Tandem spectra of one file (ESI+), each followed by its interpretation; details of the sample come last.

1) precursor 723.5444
Dominant (> 50 %): m/z 664.484, 665.202
Minor (≤ 15 %): m/z 540.554 [C38H70N+]
[M+Na]+ of SM 34:2;O2, C39H77N2O6P. This scan alone may not settle the call. RT = 993 s

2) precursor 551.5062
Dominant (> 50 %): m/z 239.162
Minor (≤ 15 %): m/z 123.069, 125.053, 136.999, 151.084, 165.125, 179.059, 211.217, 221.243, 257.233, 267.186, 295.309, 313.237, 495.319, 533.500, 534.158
Composition C35H67O4+; not identified further. This scan alone may not settle the call. RT = 996 s

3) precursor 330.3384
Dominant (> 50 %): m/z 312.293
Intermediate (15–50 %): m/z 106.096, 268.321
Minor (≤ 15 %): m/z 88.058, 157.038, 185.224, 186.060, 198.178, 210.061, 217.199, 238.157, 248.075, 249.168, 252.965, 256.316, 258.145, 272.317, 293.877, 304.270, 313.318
Tentative composition C20H44NO2+. Much of the strong signal is not assigned to this ion. RT = 997 s

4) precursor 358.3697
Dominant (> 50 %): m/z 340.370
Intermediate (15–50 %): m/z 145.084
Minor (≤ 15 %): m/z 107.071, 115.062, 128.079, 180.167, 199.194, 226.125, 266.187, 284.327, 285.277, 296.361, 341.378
Tentative composition C22H48NO2+. RT = 998 s

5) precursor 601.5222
Dominant (> 50 %): m/z 95.086 [C7H11+], 313.275 [C19H37O3+], 601.522 [precursor]
Intermediate (15–50 %): m/z 93.070 [C7H9+], 97.102 [C7H13+], 107.086 [C8H11+], 109.102 [C8H13+], 121.102 [C9H13+], 123.118 [C9H15+], 135.117 [C10H15+], 205.196 [C15H25+], 239.238 [C16H31O+]
Minor (≤ 15 %): m/z 91.055 [C7H7+], 97.065 [C6H9O+], 105.070 [C8H9+], 111.118 [C8H15+], 117.071, 119.086 [C9H11+], 123.081, 131.086 [C10H11+], 133.102 [C10H13+], 137.133 [C10H17+], 145.102 [C11H13+], 149.133 [C11H17+], 151.149, 159.118 [C12H15+], 163.149, 165.165, 173.133 [C13H17+], 177.165, 243.214, 257.249, 271.244 [C20H31+], 311.260 [C19H35O3+], 341.306 [C21H41O3+], 367.286 [C22H39O4+]
Tentative composition C39H69O4+. RT = 998 s

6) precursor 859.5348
Dominant (> 50 %): m/z 283.229 [C17H31O3+]
Intermediate (15–50 %): m/z 577.526, 599.522
Minor (≤ 15 %): m/z 617.515
Likely formula C43H81O13P ([M+Na]+, ion C43H81NaO13P+). RT = 1009 s

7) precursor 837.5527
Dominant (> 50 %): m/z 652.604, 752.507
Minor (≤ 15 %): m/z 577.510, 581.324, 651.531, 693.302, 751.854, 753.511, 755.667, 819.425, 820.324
Tentative composition C43H82O13P+. Another ion of the same compound would help confirm this. RT = 1010 s

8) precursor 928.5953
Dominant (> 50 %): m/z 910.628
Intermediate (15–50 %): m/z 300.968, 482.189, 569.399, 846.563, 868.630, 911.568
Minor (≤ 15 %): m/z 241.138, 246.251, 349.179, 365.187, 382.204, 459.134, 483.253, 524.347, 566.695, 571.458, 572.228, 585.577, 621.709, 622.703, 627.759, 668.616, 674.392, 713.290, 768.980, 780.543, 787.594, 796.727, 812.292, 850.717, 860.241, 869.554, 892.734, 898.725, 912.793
Tentative composition C49H87NO13P+. This scan alone may not settle the call. RT = 1010 s

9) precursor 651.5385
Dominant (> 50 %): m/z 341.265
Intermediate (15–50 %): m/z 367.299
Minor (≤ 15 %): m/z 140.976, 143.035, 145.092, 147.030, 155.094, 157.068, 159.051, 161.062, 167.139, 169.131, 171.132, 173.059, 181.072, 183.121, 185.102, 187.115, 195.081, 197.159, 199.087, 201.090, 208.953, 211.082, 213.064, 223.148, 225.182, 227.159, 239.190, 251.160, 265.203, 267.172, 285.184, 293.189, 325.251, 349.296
Composition C43H71O4+; not identified further. This scan alone may not settle the call. RT = 1014 s

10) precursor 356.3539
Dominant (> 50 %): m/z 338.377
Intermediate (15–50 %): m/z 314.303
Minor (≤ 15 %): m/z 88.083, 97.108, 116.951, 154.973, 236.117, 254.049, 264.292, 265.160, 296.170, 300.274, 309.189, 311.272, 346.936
Composition C22H46NO2+; not identified further. Much of the strong signal is not assigned to this ion. RT = 1021 s

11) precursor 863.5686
Dominant (> 50 %): m/z 678.492 [C43H66O6+•]
Minor (≤ 15 %): m/z 283.971, 293.264, 581.378, 599.447, 603.565, 677.422, 679.331, 765.658, 845.632
A weak lead: PI 36:2, C45H83O13P, [M+H]+. Another ion of the same compound would help confirm this. RT = 1025 s

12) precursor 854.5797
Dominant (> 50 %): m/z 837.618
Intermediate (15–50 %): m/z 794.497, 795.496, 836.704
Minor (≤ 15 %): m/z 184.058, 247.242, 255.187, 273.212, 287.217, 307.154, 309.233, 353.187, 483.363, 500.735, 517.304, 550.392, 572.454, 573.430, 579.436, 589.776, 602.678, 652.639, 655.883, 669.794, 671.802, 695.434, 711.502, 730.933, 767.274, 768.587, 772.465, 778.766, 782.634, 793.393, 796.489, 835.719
Tentative composition C43H85NO13P+. RT = 1025 s

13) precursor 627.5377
Dominant (> 50 %): m/z 95.086 [C7H11+], 341.307 [C21H41O3+]
Intermediate (15–50 %): m/z 91.055 [C7H7+], 93.070 [C7H9+], 97.102 [C7H13+], 105.070 [C8H9+], 109.102 [C8H13+], 119.086 [C9H11+], 133.102 [C10H13+], 203.181 [C15H23+], 627.538 [precursor]
Minor (≤ 15 %): m/z 97.065 [C6H9O+], 107.086 [C8H11+], 111.117 [C8H15+], 117.071 [C9H9+], 121.102 [C9H13+], 123.081, 123.118 [C9H15+], 129.071, 131.086 [C10H11+], 135.118 [C10H15+], 137.133 [C10H17+], 143.086, 145.102 [C11H13+], 147.118 [C11H15+], 149.133, 157.102 [C12H13+], 159.118, 161.134 [C12H17+], 171.118 [C13H15+], 175.149 [C13H19+], 185.134 [C14H17+], 267.270 [C18H35O+], 269.228 [C20H29+], 339.291 [C21H39O3+], 395.318 [C24H43O4+]
Tentative composition C41H71O4+. RT = 1027 s

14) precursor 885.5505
Dominant (> 50 %): m/z 283.220
Intermediate (15–50 %): m/z 603.534 [C37H72NaO4+], 625.559 [C42H73O3+]
Minor (≤ 15 %): m/z 643.610
Tentative composition C45H83NaO13P+. This scan alone may not settle the call. RT = 1031 s

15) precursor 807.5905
Dominant (> 50 %): m/z 184.032
Intermediate (15–50 %): m/z 719.518 [C41H72N2O6P+ (loss of CH12O4)], 720.492
Minor (≤ 15 %): m/z 185.060, 231.132, 577.515
A weak lead: PC 34:2;O2, C42H80NO10P, [M+NH4]+. This scan alone may not settle the call. RT = 1033 s

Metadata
Sample origin: Homo sapiens
Instrument: LTQ Orbitrap Velos
Treatment: viral protein NSP8 plasmid
Material: cells
Strain: HEK293T
Time: 48 h
Project: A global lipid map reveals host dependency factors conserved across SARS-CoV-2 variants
